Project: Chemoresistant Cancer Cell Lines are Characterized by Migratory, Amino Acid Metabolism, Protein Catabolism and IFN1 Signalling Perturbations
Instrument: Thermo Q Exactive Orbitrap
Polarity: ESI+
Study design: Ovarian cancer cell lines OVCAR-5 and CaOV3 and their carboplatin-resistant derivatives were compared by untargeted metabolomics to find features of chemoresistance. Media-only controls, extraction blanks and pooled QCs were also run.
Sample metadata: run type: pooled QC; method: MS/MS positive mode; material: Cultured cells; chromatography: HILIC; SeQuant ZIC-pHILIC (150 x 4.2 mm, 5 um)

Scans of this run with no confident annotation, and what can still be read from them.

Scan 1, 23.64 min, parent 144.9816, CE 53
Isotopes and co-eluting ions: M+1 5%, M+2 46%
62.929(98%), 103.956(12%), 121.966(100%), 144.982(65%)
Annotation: Likely inorganic or metal-containing ion. Estimated probability 0.80.

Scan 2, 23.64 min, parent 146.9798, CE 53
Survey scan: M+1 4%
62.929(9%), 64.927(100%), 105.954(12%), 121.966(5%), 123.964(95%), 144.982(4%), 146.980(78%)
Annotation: Likely inorganic or metal-containing ion. Estimated probability 0.80.

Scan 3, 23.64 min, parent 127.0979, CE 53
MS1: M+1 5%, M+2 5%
55.054(3%), 60.056(4%), 67.924(14%), 68.050(25%) "C4H6N+ loss of CH5N3", 82.065(13%), 84.927(33%), 85.076(100%) "C4H9N2+ loss of CH2N2", 86.060(4%), 86.079(4%), 100.076(11%), 102.938(13%), 109.076(3%), 110.071(44%) "C5H8N3+ loss of NH3", 111.055(4%), 127.098(79%) "precursor"
Annotation: Best ion formula, uncertain: C5H11N4+. This spectrum alone may not be enough to confirm it. Estimated probability 0.76.

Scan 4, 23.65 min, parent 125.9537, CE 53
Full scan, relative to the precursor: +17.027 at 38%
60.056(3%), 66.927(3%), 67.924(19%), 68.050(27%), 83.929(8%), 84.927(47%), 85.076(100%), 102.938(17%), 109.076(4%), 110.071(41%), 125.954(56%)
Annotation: No formula scored well. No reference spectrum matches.

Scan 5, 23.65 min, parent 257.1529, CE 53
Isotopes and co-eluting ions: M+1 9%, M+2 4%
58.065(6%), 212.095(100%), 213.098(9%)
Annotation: Losses from the precursor: C2H7N to 212.095. Small ions: 58.065 C3H8N+. No formula scored well. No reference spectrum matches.

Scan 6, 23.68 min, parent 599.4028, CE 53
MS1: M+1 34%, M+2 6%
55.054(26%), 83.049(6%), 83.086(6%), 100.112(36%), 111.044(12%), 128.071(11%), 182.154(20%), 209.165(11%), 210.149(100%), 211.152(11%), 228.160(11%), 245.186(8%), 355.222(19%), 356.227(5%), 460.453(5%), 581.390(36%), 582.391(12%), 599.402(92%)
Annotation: Small ions: 128.071 C6H10NO2+, 111.044 C6H7O2+, 100.112 C6H14N+, 83.086 C6H11+, 83.049 C5H7O+, 55.054 C4H7+. No formula scored well. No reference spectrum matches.

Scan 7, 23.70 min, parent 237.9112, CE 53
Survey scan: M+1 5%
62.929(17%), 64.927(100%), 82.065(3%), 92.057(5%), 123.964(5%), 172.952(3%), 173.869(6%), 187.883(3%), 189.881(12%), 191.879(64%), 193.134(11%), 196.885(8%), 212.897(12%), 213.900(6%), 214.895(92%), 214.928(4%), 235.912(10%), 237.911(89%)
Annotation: Likely inorganic or metal-containing ion. Estimated probability 0.80.

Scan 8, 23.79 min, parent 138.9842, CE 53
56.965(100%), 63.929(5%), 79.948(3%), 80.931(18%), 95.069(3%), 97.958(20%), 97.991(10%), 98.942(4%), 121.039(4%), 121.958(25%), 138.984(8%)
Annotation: Likely inorganic or metal-containing ion. Estimated probability 0.80. The spectrum may be mixed.

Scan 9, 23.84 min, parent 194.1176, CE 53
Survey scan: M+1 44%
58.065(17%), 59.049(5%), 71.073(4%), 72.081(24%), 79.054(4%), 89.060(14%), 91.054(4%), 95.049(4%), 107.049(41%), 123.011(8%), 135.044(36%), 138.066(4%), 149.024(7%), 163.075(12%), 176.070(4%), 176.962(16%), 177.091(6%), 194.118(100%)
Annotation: Losses from the precursor: NH3 to 177.091, CH5N to 163.075, C3H9N to 135.044. Small ions: 138.066 C6H8N3O+, 107.049 C7H7O+, 95.049 C6H7O+, 91.054 C7H7+, 89.060 C4H9O2+, 79.054 C6H7+, 72.081 C4H10N+, 59.049 C3H7O+, 58.065 C3H8N+. No formula scored well. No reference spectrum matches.

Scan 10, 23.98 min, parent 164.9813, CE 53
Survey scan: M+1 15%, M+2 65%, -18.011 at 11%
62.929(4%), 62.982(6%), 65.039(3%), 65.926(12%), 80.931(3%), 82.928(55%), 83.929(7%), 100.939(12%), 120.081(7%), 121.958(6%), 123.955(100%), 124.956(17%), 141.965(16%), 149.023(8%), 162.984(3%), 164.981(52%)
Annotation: Likely inorganic or metal-containing ion. Estimated probability 0.80.

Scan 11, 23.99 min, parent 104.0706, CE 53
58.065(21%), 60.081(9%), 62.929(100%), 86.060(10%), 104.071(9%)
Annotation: Likely formula C4H9NO2 ([M+H]+, ion C4H10NO2+). Much of the strong signal is not assigned to this ion. The spectrum may be mixed.

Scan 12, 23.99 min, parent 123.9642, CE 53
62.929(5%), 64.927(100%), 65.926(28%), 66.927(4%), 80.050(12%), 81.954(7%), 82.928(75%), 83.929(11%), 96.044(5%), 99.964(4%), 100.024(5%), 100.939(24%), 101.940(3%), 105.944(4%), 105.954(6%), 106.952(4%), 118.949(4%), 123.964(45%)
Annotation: Likely inorganic or metal-containing ion. Estimated probability 0.80. The spectrum may be mixed.

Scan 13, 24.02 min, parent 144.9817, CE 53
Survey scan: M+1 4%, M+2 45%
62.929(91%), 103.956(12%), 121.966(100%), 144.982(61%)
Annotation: Likely inorganic or metal-containing ion. Estimated probability 0.80.

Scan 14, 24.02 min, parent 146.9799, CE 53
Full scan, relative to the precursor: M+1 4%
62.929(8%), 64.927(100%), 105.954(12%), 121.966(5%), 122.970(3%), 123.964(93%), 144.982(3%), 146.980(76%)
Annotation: Likely inorganic or metal-containing ion. Estimated probability 0.80.

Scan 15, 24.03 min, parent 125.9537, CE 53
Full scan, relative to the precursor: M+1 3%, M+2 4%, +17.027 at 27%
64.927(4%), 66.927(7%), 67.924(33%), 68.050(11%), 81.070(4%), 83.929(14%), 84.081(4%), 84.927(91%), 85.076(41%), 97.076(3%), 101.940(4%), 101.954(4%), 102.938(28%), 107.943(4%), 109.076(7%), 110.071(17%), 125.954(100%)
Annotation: Likely inorganic or metal-containing ion. Estimated probability 0.80.

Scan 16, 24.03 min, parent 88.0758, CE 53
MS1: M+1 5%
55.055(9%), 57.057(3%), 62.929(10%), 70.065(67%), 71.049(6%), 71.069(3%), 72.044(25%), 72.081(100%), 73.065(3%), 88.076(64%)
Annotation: Likely formula C4H9NO ([M+H]+, ion C4H10NO+).

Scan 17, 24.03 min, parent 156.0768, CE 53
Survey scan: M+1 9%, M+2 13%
56.050(5%) "C3H6N+ loss of C3H4N2O2", 56.965(11%), 57.935(5%), 69.070(3%), 74.938(6%), 81.045(3%), 82.053(6%), 83.060(19%) "C4H7N2+ loss of C2H3NO2", 92.060(3%), 92.948(3%), 93.045(8%) "C5H5N2+ loss of CH5NO2", 95.061(14%) "C5H7N2+ loss of CH3NO2", 97.065(5%), 110.071(100%) "C5H8N3+ loss of CH2O2", 111.075(5%), 113.108(3%), 115.964(12%), 156.077(21%) "precursor"
Annotation: Best ion formula, uncertain: C6H10N3O2+. This spectrum alone may not be enough to confirm it. Estimated probability 0.77.
Ranked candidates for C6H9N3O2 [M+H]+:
histidine, NC(Cc1c[nH]cn1)C(=O)O 22%
3-Imidazolyl-alanine, NC(Cc1ncc[nH]1)C(=O)O 3%
none of these 75%

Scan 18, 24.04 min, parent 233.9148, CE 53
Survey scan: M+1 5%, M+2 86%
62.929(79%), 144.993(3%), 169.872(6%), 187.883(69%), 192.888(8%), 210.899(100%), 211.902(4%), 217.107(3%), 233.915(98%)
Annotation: Likely inorganic or metal-containing ion. Estimated probability 0.80.

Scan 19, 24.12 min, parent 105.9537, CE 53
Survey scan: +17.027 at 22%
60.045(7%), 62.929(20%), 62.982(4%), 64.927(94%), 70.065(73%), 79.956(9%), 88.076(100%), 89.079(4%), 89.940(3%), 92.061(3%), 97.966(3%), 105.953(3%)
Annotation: No formula scored well. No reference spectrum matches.

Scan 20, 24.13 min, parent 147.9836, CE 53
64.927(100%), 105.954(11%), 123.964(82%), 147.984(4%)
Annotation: Likely inorganic or metal-containing ion. Estimated probability 0.80.

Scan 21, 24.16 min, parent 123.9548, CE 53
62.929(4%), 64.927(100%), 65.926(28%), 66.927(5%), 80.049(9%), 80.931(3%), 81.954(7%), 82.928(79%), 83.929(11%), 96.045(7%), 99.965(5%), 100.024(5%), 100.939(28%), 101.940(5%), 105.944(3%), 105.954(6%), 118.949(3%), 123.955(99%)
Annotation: Likely inorganic or metal-containing ion. Estimated probability 0.80. The spectrum may be mixed.

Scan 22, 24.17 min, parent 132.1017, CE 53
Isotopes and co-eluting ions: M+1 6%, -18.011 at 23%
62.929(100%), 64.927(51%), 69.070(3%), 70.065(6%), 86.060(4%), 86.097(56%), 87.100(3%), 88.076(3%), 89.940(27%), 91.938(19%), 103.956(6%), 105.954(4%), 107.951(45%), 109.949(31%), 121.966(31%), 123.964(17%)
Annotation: Likely formula C6H13NO2 ([M+H]+, ion C6H14NO2+). Much of the strong signal is not assigned to this ion.

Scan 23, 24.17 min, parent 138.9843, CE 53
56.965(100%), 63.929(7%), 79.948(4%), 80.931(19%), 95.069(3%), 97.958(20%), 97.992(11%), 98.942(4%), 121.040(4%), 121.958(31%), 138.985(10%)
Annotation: Likely inorganic or metal-containing ion. Estimated probability 0.80. The spectrum may be mixed.

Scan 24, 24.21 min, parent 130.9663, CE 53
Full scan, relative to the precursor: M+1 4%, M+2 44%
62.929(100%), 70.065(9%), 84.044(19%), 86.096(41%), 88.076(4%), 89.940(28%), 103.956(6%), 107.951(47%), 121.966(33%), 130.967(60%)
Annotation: Reads as copper adduct ion (CuC3H4N2+). Estimated probability 0.96.

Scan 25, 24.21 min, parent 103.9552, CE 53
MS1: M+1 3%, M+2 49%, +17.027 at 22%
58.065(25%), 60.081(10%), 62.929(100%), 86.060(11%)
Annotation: No formula scored well. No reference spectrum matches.
